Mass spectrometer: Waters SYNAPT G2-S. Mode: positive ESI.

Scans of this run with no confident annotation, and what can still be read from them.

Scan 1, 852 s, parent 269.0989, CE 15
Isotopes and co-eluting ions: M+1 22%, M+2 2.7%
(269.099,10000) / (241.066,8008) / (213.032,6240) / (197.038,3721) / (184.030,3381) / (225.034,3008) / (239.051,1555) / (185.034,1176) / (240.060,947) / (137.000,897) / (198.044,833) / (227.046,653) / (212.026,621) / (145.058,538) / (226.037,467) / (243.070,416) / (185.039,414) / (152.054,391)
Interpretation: Tentative composition C17H17OS+. A better scan would help confirm this.

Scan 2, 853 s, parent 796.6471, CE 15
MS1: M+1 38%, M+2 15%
(227.198,10000) [C14H27O2+] / (796.650,2764) [precursor] / (228.202,1082) / (252.946,397) / (187.131,341) / (228.843,281) / (295.231,267) / (294.937,225) / (593.555,214) / (553.454,179) / (736.635,162) / (779.609,158) / (365.190,155) / (321.063,151) / (757.665,151) / (556.631,148) / (648.503,148) / (476.426,141)
Interpretation: [M+NH4]+ of C43H86O11; probably CCCCCCCCCCCCCOCCOCCOCCOCCOCCOCCOCCOCCOCCOC(=O)CCCCCCCCCCC or a near isomer.

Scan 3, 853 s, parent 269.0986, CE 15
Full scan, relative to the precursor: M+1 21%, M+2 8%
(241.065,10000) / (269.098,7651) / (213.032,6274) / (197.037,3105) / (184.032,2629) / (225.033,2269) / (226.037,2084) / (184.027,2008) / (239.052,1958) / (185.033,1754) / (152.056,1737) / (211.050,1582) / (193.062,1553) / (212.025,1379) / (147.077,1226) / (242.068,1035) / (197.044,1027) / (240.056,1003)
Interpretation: Tentative composition C17H17OS+. A better scan would help confirm this. Some main peaks are unassigned, so the spectrum may be mixed.

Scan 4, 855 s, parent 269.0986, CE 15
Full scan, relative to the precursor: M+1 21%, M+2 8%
(241.066,10000) [C15H13OS+] / (269.097,8535) [precursor] / (213.034,8130) [C13H9OS+] / (197.036,4817) / (225.036,3628) [C14H9OS+] / (253.065,2634) [C16H13OS+] / (253.071,2260) / (184.032,2209) / (152.055,2065) / (184.027,1802) / (240.057,1757) / (165.065,1261) / (193.061,1219) / (210.040,1190) / (208.028,1118) / (251.097,1047) / (242.071,1017) / (212.027,995)
Interpretation: [M+H]+ of C17H16OS; probably 2,4-Diethyl-thioxanthen-9-one, CCc1cc(CC)c2sc3ccccc3c(=O)c2c1 or a near isomer. A better scan would help confirm this.
Ranked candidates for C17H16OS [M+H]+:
- 2,4-Diethyl-thioxanthen-9-one, CCc1cc(CC)c2sc3ccccc3c(=O)c2c1: 0.42
- 2,3-diethylthioxanthen-9-one, CCc1cc2sc3ccccc3c(=O)c2cc1CC: 0.04
- none of these: 0.54

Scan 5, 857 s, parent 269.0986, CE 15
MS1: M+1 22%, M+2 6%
(184.029,10000) / (213.033,7515) [C13H9OS+] / (269.098,7178) [precursor] / (225.035,6357) [C14H9OS+] / (241.067,5859) [C15H13OS+] / (241.062,4419) / (214.039,3696) / (197.041,3440) [C13H9S+] / (253.065,1887) [C16H13OS+] / (226.043,1558) / (240.057,1401) / (79.093,1255) / (165.065,1232) / (193.062,1198) / (212.024,1051) / (150.946,1040) / (224.024,1040) / (193.095,881)
Interpretation: Composition C17H17OS+; not identified further.

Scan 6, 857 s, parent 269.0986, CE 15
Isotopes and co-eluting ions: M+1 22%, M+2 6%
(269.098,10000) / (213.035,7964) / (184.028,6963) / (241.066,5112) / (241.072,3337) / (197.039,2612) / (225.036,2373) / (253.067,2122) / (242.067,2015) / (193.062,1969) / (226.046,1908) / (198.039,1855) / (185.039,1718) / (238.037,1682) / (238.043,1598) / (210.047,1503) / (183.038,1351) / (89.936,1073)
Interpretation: Tentative composition C17H17OS+. A better scan would help confirm this.

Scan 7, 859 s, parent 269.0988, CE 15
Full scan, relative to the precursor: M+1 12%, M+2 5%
(241.065,10000) [C15H13OS+] / (269.098,5288) [precursor] / (213.035,3296) [C13H9OS+] / (225.033,2515) / (253.066,2057) [C16H13OS+] / (197.040,1318) [C13H9S+] / (240.059,1157) / (184.030,1050) / (165.066,1042) / (226.042,769) / (223.052,632) / (193.060,620) / (153.061,513) / (214.034,510) / (243.064,495) / (255.298,495) / (147.060,453) / (239.052,435) [C15H11OS+]
Interpretation: [M+H]+ of C17H16OS; probably 2,4-Diethyl-thioxanthen-9-one, CCc1cc(CC)c2sc3ccccc3c(=O)c2c1 or a near isomer. A better scan would help confirm this.
Ranked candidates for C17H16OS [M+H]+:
- 2,4-Diethyl-thioxanthen-9-one, CCc1cc(CC)c2sc3ccccc3c(=O)c2c1: 0.38
- 1,2-diethylthioxanthen-9-one, CCc1ccc2sc3ccccc3c(=O)c2c1CC: 0.03
- none of these: 0.59

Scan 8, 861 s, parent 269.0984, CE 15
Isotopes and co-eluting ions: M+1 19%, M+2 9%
(269.098,10000) [precursor] / (213.034,7432) [C13H9OS+] / (184.029,6860) / (241.066,6465) [C15H13OS+] / (225.034,4961) [C14H9OS+] / (240.057,3127) / (197.040,2554) [C13H9S+] / (242.068,1438) / (185.032,1406) / (214.035,1177) / (212.030,1075) / (226.042,1027) / (212.021,963) / (253.068,905) [C16H13OS+] / (200.066,894) / (239.049,828) [C15H11OS+] / (215.033,741) / (122.873,676)
Interpretation: [M+H]+ of C17H16OS; best candidate, uncertain: 2,4-Diethyl-thioxanthen-9-one, CCc1cc(CC)c2sc3ccccc3c(=O)c2c1. A better scan would help confirm this.
Ranked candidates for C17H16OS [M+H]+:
- 2,4-Diethyl-thioxanthen-9-one, CCc1cc(CC)c2sc3ccccc3c(=O)c2c1: 0.59
- 1,2-diethylthioxanthen-9-one, CCc1ccc2sc3ccccc3c(=O)c2c1CC: 0.04
- none of these: 0.37

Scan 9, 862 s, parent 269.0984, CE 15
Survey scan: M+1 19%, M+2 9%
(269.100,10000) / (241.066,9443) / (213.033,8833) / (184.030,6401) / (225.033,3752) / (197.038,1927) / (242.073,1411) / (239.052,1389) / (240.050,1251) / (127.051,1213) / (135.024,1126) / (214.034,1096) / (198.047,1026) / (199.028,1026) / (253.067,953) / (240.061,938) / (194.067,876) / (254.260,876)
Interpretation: Tentative composition C17H17OS+. A better scan would help confirm this. Some main peaks are unassigned, so the spectrum may be mixed.

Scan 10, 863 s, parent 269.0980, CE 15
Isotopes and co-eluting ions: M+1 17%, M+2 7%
(269.099,10000) [precursor] / (241.066,7637) [C15H13OS+] / (213.034,5186) [C13H9OS+] / (242.068,2136) / (184.030,2096) / (226.042,1639) / (223.057,1454) [C15H11S+] / (165.064,1444) / (184.025,1266) / (239.054,1179) [C15H11OS+] / (254.069,1135) / (253.071,1104) / (225.031,1078) / (153.060,1011) / (243.064,990) / (197.038,878) / (214.035,825) / (212.028,815)
Interpretation: [M+H]+ of C17H16OS; best candidate, uncertain: 2,4-Diethyl-thioxanthen-9-one, CCc1cc(CC)c2sc3ccccc3c(=O)c2c1.
Ranked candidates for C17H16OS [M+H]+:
- 2,4-Diethyl-thioxanthen-9-one, CCc1cc(CC)c2sc3ccccc3c(=O)c2c1: 0.52
- 1,2-diethylthioxanthen-9-one, CCc1ccc2sc3ccccc3c(=O)c2c1CC: 0.04
- none of these: 0.44

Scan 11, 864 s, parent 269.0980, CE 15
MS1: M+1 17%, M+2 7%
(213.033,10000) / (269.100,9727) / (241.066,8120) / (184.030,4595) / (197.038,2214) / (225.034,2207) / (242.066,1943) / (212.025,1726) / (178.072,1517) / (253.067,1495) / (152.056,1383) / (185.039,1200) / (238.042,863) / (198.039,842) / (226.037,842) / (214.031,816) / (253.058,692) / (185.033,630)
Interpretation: Composition C17H17OS+; not identified further. A better scan would help confirm this. Some main peaks are unassigned, so the spectrum may be mixed.

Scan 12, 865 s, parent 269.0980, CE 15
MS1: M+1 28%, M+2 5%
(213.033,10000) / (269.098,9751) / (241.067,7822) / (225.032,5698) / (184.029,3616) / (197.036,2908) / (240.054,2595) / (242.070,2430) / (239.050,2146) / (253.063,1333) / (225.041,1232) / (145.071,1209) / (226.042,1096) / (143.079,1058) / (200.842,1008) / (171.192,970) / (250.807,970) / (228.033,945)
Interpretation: Tentative composition C17H17OS+. Some main peaks are unassigned, so the spectrum may be mixed.

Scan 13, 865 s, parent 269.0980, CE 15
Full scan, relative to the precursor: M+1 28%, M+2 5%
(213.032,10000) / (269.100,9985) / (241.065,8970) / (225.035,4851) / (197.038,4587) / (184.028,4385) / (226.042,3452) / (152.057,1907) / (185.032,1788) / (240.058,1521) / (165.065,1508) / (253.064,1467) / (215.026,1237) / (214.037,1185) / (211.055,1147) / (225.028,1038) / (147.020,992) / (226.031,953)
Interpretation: Tentative composition C17H17OS+. A better scan would help confirm this.

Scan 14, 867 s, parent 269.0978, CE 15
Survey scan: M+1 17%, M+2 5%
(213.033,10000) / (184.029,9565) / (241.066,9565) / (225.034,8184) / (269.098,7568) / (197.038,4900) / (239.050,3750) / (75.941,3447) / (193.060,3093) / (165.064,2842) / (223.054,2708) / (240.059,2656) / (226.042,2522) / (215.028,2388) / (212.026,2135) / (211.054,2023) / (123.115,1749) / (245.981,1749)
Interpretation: Tentative composition C17H17OS+. A better scan would help confirm this. Some main peaks are unassigned, so the spectrum may be mixed.

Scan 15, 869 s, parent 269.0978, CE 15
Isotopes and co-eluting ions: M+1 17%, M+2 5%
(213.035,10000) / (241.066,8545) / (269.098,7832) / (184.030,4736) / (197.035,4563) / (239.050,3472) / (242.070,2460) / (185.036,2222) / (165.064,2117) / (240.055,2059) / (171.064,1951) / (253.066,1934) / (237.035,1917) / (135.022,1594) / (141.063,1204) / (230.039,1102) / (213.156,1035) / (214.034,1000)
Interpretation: [M+H]+ of C17H16OS; best candidate, uncertain: 2,4-Diethyl-thioxanthen-9-one, CCc1cc(CC)c2sc3ccccc3c(=O)c2c1.
